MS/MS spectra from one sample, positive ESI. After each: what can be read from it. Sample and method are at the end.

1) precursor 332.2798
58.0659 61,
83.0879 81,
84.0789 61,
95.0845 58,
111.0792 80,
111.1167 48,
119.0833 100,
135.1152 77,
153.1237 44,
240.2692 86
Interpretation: Ion formula probably C18H38NO4+. The call may need more than this one scan. Eluted at 61 s.

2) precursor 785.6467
184.0734 100 = C5H15NO4P+,
185.0764 5,
785.6437 10 = precursor
Interpretation: Likely the lipid SM 40:2;O2 (C45H89N2O6P, [M+H]+). Eluted at 76 s.

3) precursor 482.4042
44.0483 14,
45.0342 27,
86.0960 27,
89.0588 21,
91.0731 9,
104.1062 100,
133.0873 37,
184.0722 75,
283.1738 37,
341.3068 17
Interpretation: By mass alone: 104.1062 C5H14NO+, 89.0588 C4H9O2+, 86.0960 C5H12N+, 45.0342 C2H5O+, 44.0483 C2H6N+. Eluted at 80 s.

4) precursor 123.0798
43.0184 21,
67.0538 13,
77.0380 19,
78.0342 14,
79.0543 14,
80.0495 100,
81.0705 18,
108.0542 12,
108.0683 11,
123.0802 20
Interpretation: C8H11O+; most likely C8H10O as [M+H]+. No structure assigned. Eluted at 88 s.

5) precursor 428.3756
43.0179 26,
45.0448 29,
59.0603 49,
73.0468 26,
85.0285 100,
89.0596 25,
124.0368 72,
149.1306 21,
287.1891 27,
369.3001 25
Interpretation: Neutral losses: C3H9N to 369.3001. By mass alone: 89.0596 C4H9O2+, 85.0285 C4H5O2+, 59.0603 C2H7N2+, 43.0179 C2H3O+. Eluted at 93 s.

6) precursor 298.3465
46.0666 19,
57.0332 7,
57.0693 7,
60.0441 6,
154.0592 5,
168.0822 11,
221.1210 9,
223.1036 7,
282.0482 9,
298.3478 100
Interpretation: Ion formula probably C20H44N+. Eluted at 96 s.

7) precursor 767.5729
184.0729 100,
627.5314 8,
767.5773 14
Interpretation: Ion formula probably C44H81NO7P+. What was isolated is the M+1 isotope of that ion. Eluted at 254 s.

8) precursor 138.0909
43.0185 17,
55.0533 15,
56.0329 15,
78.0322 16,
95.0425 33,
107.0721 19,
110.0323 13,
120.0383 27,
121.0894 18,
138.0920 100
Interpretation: Ion formula probably C8H12NO+. Eluted at 294 s.

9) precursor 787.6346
184.0731 100 = C5H15NO4P+,
185.0767 7
Interpretation: Ion formula probably C44H88N2O7P+. Eluted at 305 s.

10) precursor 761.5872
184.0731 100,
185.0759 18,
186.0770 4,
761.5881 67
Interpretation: Likely the lipid PC 34:1 (C42H82NO8P, [M+H]+). What was isolated is the M+1 isotope of that ion. Eluted at 321 s.

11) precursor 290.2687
43.0530 15 = C3H7+,
60.0813 17 = C3H10N+,
74.0603 20 = C3H8NO+,
85.0281 78 = C4H5O2+,
86.0592 14 = C4H8NO+,
87.0322 33,
169.0851 25,
242.2464 100 = C15H32NO+ (CH4O2 lost),
247.1726 17,
290.2711 74 = precursor
Interpretation: Ion formula probably C16H36NO3+. Eluted at 321 s.

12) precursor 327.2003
45.0343 73 = C2H5O+,
87.0428 10 = C4H7O2+,
89.0600 100 = C4H9O2+,
98.9846 14,
103.0364 15,
133.0816 23,
133.0968 13,
171.1163 26 = C13H15+,
177.1120 9 = C8H17O4+,
249.1241 18
Interpretation: Likely heptaethylene glycol, OCCOCCOCCOCCOCCOCCOCCO or a close isomer (C14H30O8, [M+H]+). Class: Organooxygen compounds. Eluted at 349 s.
Structure candidates for C14H30O8 [M+H]+, most likely first: 44% heptaethylene glycol, OCCOCCOCCOCCOCCOCCOCCO | 56% none of these

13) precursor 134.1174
44.0488 7 = C2H6N+ (C4H10O2 lost),
70.0656 7 = C4H8N+ (C2H8O2 lost),
72.0811 30 = C4H10N+ (C2H6O2 lost),
86.0963 100 = C5H12N+ (CH4O2 lost),
90.0916 23 = C4H12NO+ (C2H4O lost),
98.0957 5 = C6H12N+ (2 H2O lost),
134.1174 22 = precursor
Interpretation: C6H16NO2+; most likely C6H15NO2 as [M+H]+. No structure assigned. Class: Organonitrogen compounds. Eluted at 369 s.

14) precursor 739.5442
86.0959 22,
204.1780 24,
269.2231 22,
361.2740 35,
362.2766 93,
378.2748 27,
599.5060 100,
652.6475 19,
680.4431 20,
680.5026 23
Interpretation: By mass alone: 86.0959 C5H12N+. Eluted at 378 s.

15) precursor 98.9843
40.9615 6,
43.0176 19 = C2H3O+ (HKO lost),
55.0533 17,
62.9613 5,
80.9734 100 = C2H2KO+ (H2O lost),
98.9830 14 = precursor
Interpretation: Ion formula probably C2H4KO2+. Eluted at 542 s.
Structure candidates for C2H4O2 [M+K]+, most likely first: 27% acetate, CC(=O)O | 73% none of these

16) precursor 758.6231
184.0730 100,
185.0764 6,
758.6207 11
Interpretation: Likely the lipid SM 38:2;O2 (C43H85N2O6P, [M+H]+). What was isolated is the M+1 isotope of that ion. Eluted at 603 s.

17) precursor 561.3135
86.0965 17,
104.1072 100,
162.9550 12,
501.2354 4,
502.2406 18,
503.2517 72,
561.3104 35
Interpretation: Neutral losses: C3H9N to 502.2406. By mass alone: 104.1072 C5H14NO+, 86.0965 C5H12N+. Eluted at 640 s.

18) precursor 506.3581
86.0956 24 = C5H12N+,
104.1065 100 = C5H14NO+,
112.8956 25,
114.8926 24,
185.0771 12,
188.8239 9,
262.7617 21,
284.0397 10,
447.1933 33,
506.3605 84 = precursor
Interpretation: Ion formula probably C26H53NO6P+. Eluted at 652 s.

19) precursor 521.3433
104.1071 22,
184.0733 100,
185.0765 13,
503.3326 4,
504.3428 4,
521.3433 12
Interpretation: Likely the lipid LPC 18:2 (C26H50NO7P, [M+H]+). What was isolated is the M+1 isotope of that ion. Eluted at 675 s.

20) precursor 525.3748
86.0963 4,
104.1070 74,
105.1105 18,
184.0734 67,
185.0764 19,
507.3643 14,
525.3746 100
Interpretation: Ion formula C26H55NO7P+; adduct and structure open. Class: Glycerophospholipids. What was isolated is the M+1 isotope of that ion. Eluted at 741 s.

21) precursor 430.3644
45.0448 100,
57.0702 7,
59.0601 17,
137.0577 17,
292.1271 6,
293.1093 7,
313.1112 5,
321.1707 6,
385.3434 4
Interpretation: Formula candidates: C23H48N3O4+ (53% of fragment height). By mass alone: 59.0601 C2H7N2+, 57.0702 C4H9+. Eluted at 1268 s.

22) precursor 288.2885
62.0601 10 = C2H8NO+,
106.0858 39 = C4H12NO2+,
137.0529 11,
144.0980 5,
161.0379 6,
162.0511 6,
213.1219 3,
231.0344 2,
270.0796 7,
288.2914 100 = precursor
Interpretation: Ion formula probably C17H38NO2+. Eluted at 1344 s.
Structure candidates for C17H34O2 [M+NH4]+, most likely first: 30% Methyl hexadecanoate, CCCCCCCCCCCCCCCC(=O)OC | 70% none of these

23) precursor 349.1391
45.0445 100,
89.0600 38 = C4H9O2+,
129.0718 54,
131.0327 43 = C5H7O4+,
145.0756 38 = C9H9N2+,
146.0605 84 = C9H8NO+,
188.0674 53,
229.0999 91,
246.1096 40,
332.1131 60 = C17H18NO6+ (NH3 lost)
Interpretation: Ion formula probably C17H21N2O6+. Eluted at 1614 s.

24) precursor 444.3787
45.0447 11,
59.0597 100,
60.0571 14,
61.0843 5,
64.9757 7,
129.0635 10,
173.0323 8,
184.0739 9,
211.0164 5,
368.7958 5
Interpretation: Formula candidates: C24H50N3O4+ (45% of fragment height). By mass alone: 59.0597 C2H7N2+. Eluted at 1805 s.

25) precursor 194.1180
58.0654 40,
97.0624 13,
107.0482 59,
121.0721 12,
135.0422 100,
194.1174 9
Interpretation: Ion formula probably C11H16NO2+. The call may need more than this one scan. Much of the strong signal is not assigned to this ion. Eluted at 1819 s.

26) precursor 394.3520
45.0332 100 = C2H5O+,
59.0611 36,
89.0591 78,
109.1005 43 = C8H13+,
123.0812 30 = C8H11O+,
132.0746 35,
133.0851 44,
151.0920 23,
195.1210 49 = C8H19O5+,
219.1755 21
Interpretation: C21H48NO5+; most likely C21H44O5 as [M+NH4]+. No structure assigned. Class: Organooxygen compounds. A better scan would help confirm this. Eluted at 1828 s.
Structure candidates for C21H44O5 [M+NH4]+, most likely first: 14% 2-[2-[2-(2-tridecoxyethoxy)ethoxy]ethoxy]ethanol, CCCCCCCCCCCCCOCCOCCOCCOCCO | 3% CCCCCCCCCCCC(C)OCCOCCOCCOCCO (in silico) | 83% none of these

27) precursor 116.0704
43.0415 26,
44.0490 61 = C2H6N+ (C3H4O2 lost),
69.0477 11,
70.0644 100 = C4H8N+ (CH2O2 lost),
116.0711 20 = precursor
Interpretation: [M+H]+ of C5H9NO2; a weak lead is Proline, O=C(O)C1CCCN1 or something close to it. Eluted at 1976 s.
Structure candidates for C5H9NO2 [M+H]+, most likely first: 36% Proline, O=C(O)C1CCCN1 | 6% 2-(ethylideneamino)propanoic acid, CC=NC(C)C(=O)O | 4% 2-(aziridin-1-yl)propanoic acid, CC(C(=O)O)N1CC1 | 54% none of these

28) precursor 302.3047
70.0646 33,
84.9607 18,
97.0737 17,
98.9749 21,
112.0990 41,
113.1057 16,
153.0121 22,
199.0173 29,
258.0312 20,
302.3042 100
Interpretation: Ion formula probably C18H40NO2+. A better scan would help confirm this. Much of the strong signal is not assigned to this ion. Eluted at 2230 s.

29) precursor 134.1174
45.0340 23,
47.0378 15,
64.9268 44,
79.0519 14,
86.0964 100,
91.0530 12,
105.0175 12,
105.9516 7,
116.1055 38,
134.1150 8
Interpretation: Ion formula C6H16NO2+; adduct and structure open. A better scan would help confirm this. Eluted at 2418 s.

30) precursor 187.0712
44.0496 14 = C2H6N+,
56.0492 5 = C3H6N+,
83.0589 10,
88.0389 14 = C3H6NO2+ (C4H5NO2 lost),
113.0700 11 = C5H9N2O+ (C2H2O3 lost),
126.8947 3,
129.0640 9,
131.1598 4,
142.0712 10,
187.0713 100 = precursor
Interpretation: C7H11N2O4+; most likely C7H10N2O4 as [M+H]+. No structure assigned. Eluted at 2506 s.
Structure candidates, most likely first: 5% 2-(4-methyl-3,5-dioxopiperazin-1-yl)acetic acid, CN1C(=O)CN(CC(=O)O)CC1=O as [M+H]+ | 4% O=C(O)C[N+]1(CC(=O)O)C=CNC1 as [M]+ | 4% 2-[3-(carboxymethyl)-2H-imidazol-1-yl]acetic acid, O=C(O)CN1C=CN(CC(=O)O)C1 as [M+H]+ | 3% CNC(Cc1c[nH]oc1=O)C(=O)O as [M+H]+ (in silico) | 84% none of these

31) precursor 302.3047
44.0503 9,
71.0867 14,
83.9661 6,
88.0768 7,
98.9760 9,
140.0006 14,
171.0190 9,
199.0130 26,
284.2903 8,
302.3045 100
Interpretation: Ion formula probably C18H40NO2+. Eluted at 2796 s.

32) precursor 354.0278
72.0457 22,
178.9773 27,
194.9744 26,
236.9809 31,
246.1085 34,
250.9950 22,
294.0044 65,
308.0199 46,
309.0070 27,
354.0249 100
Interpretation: Neutral losses: CH3NO to 309.0070, CH2O2 to 308.0199, C2H4O2 to 294.0044. Eluted at 2827 s.

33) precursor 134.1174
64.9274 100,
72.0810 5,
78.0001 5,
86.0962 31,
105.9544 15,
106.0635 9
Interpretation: Ion formula probably C6H16NO2+. The call may need more than this one scan. Much of the strong signal is not assigned to this ion. Eluted at 3316 s.

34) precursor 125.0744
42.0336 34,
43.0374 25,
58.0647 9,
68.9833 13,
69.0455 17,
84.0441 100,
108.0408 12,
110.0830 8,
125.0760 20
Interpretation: Unknown. Eluted at 3332 s.

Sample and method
Source: Homo sapiens
Instrument: 6545 Q-TOF LC/MS
This injection: dose: 10 uL injection
Data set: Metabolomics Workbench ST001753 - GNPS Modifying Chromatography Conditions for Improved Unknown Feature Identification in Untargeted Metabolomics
Keywords: GNPS
